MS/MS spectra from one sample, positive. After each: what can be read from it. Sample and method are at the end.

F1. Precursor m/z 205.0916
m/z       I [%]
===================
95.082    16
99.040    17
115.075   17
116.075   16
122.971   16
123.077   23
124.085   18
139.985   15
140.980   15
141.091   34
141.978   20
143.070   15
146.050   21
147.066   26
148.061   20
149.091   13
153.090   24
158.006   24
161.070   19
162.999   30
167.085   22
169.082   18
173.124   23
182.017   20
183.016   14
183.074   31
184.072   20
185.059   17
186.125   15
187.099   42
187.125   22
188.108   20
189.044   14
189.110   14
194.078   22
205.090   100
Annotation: By mass alone: 149.091 C5H13N2O3+. RT 2.6 min.

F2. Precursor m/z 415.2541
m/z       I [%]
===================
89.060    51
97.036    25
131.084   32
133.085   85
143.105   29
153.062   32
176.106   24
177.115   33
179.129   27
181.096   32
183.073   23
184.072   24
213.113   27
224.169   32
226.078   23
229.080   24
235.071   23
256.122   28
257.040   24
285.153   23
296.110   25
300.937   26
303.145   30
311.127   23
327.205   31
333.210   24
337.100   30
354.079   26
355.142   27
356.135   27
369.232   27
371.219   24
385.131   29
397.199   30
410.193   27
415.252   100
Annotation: By mass alone: 89.060 C4H9O2+. RT 2.7 min.

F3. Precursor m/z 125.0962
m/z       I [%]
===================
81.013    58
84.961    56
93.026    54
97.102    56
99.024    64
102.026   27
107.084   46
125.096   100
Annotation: Tentative composition C8H13O+. RT 2.8 min.

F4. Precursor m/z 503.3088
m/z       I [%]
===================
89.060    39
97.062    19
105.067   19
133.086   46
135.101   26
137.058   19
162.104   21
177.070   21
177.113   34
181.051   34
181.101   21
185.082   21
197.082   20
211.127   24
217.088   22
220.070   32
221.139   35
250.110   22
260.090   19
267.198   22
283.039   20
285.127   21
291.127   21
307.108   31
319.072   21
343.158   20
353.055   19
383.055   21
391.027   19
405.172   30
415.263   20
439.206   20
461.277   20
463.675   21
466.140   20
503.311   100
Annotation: [M+H]+ of C22H46O12, probably undecaethylene glycol, OCCOCCOCCOCCOCCOCCOCCOCCOCCOCCOCCO. Some main peaks are unassigned, so the spectrum may be mixed. RT 2.9 min.

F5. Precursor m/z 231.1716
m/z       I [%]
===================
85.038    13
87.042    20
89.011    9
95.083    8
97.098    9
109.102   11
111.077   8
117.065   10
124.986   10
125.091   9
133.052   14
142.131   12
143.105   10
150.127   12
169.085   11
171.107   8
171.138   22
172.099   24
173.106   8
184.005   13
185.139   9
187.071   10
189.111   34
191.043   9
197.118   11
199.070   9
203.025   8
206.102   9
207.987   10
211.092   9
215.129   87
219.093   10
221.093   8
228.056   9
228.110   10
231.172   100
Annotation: Losses from the precursor: C3H9N to 172.099. By mass alone: 109.102 C8H13+. RT 3.3 min.

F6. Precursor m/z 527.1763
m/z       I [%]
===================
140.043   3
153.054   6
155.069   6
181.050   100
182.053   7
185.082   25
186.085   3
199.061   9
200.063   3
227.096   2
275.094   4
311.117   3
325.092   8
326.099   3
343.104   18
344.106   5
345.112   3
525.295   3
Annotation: Tentatively COc1cc(C(=O)OCC2OC(Oc3cc(OC)c(OC)c(OC)c3)C(O)C(O)C2O)cc(OC)c1O or a related isomer (C24H30O13, [M+H]+). RT 3.3 min.
Annotated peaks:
  153.054 = C8H9O3+
  181.050 = C9H9O4+
  185.082 = C9H13O4+
  199.061 = C9H11O5+
  275.094 = C15H15O5+
  325.092 = C15H17O8+
  343.104 = C15H19O9+
Candidates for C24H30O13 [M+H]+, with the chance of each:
  COc1cc(C(=O)OCC2OC(Oc3cc(OC)c(OC)c(OC)c3)C(O)C(O)C2O)cc(OC)c1O (12%)
  COc1cc(OC)c(OC2OC(COC(=O)c3cc(OC)c(O)c(OC)c3)C(O)C(O)C2O)c(OC)c1 (in silico) (4%)
  none of these (84%)

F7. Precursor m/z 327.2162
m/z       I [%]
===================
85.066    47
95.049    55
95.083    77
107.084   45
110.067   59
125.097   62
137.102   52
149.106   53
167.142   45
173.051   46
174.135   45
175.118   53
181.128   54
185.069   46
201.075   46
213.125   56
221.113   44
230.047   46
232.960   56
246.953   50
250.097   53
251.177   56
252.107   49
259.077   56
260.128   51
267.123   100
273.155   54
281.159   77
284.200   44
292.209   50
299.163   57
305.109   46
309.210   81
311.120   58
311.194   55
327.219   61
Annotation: Tentative composition C18H31O5+. This spectrum alone may not be enough to confirm it. Some main peaks are unassigned, so the spectrum may be mixed. RT 3.5 min.

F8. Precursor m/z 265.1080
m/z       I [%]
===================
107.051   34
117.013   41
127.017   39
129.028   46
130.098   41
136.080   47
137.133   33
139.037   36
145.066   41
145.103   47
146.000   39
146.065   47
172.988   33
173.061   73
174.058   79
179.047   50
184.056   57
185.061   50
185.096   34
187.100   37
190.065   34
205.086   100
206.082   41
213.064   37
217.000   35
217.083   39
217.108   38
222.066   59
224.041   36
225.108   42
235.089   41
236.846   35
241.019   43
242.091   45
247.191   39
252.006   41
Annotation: Tentative composition C14H17O5+. Some main peaks are unassigned, so the spectrum may be mixed. RT 3.7 min.

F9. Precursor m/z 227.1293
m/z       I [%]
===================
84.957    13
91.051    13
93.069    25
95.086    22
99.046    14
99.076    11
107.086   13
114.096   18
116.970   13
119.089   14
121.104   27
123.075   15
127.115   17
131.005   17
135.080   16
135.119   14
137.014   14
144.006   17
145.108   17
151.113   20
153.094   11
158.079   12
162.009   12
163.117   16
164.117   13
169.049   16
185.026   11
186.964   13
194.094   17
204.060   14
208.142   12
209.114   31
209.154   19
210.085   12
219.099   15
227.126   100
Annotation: Tentative composition C12H19O4+. This spectrum alone may not be enough to confirm it. Some main peaks are unassigned, so the spectrum may be mixed. RT 3.8 min.

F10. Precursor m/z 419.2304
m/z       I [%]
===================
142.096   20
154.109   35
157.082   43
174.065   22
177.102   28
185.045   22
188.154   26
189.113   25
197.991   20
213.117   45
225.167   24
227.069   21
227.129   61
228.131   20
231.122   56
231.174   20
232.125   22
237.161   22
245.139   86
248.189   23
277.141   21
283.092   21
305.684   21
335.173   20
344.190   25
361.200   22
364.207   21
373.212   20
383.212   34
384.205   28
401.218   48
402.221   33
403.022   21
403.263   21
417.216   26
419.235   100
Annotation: Losses from the precursor: H2O to 401.218. RT 4.2 min.

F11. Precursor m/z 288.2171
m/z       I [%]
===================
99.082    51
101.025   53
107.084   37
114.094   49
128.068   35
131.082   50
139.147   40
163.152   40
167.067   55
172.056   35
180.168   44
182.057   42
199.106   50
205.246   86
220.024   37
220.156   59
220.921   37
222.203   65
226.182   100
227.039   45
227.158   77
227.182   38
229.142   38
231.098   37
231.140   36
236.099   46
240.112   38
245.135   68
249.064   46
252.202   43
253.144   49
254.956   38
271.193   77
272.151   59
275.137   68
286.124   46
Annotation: Tentative composition C15H30NO4+. Some main peaks are unassigned, so the spectrum may be mixed. RT 4.2 min.

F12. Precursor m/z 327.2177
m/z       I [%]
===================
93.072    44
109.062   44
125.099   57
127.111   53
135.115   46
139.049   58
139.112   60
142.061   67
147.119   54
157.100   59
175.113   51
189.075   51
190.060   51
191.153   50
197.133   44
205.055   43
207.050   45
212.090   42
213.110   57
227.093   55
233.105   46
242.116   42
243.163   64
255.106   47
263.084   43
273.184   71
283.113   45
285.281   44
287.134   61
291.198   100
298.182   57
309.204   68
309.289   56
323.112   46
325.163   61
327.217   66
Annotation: Tentative composition C18H31O5+. Some main peaks are unassigned, so the spectrum may be mixed. RT 4.9 min.

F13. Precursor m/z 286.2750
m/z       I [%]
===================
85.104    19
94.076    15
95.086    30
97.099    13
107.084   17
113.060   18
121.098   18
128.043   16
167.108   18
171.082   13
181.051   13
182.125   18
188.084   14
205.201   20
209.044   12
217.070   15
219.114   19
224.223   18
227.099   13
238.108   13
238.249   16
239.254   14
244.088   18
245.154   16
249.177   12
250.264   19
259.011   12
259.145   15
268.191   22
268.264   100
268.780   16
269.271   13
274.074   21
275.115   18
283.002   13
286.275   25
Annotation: Ion formula C17H36NO2+; adduct and structure open. Some main peaks are unassigned, so the spectrum may be mixed. RT 5.2 min.

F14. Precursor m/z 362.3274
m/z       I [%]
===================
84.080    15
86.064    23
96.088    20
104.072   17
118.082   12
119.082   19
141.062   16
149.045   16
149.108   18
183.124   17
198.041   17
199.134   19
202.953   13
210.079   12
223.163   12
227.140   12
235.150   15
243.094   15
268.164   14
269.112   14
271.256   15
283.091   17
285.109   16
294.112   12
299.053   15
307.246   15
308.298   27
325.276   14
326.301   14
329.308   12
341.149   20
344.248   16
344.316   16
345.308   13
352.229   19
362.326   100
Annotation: Tentative composition C20H44NO4+. Some main peaks are unassigned, so the spectrum may be mixed. RT 5.3 min.

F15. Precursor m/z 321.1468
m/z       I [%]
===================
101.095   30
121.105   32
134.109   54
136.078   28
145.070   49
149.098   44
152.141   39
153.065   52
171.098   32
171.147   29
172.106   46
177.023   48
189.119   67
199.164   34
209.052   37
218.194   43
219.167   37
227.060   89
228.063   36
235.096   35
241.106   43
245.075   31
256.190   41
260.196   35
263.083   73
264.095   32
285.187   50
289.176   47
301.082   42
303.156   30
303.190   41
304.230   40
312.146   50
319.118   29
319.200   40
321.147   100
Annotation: Tentative composition C16H21N2O5+. This spectrum alone may not be enough to confirm it. Some main peaks are unassigned, so the spectrum may be mixed. RT 5.4 min.

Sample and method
Source: Homo sapiens
MS platform: maXis
Preparation in this study: Skin swabs extracted; C18 reversed-phase LC-MS/MS, positive mode, maXis qTOF.
Method: C18 reversed-phase, positive mode, maXis
Material: skin swab
Data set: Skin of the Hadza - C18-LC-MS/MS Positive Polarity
